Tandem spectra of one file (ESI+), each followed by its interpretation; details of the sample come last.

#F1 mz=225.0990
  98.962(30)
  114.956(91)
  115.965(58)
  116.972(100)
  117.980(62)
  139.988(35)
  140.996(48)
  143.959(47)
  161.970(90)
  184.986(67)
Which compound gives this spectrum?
Likely inorganic or metal-containing ion. This scan alone may not settle the call. Estimated probability 0.78. RT 558 s.

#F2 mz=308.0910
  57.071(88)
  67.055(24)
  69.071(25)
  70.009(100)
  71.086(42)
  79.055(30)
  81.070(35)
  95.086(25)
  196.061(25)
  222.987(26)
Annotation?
Ion formula probably C18H14NO4+. This scan alone may not settle the call. RT 558 s.

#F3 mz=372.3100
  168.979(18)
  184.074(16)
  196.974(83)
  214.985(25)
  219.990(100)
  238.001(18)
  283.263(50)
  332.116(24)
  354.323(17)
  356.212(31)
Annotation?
Ion formula probably C21H42NO4+. This scan alone may not settle the call. Some main peaks are unassigned, so the spectrum may be mixed. RT 559 s.

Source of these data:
Organism or sample type: Papio
Mass spectrometer: Q Exactive
Study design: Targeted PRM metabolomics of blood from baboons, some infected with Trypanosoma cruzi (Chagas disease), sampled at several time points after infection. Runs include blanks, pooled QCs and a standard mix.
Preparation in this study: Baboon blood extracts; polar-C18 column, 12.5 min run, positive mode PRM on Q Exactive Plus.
Material: blood
Method: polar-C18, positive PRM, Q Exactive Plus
Data set: Massive UTEP BB Pos PRM 04192019
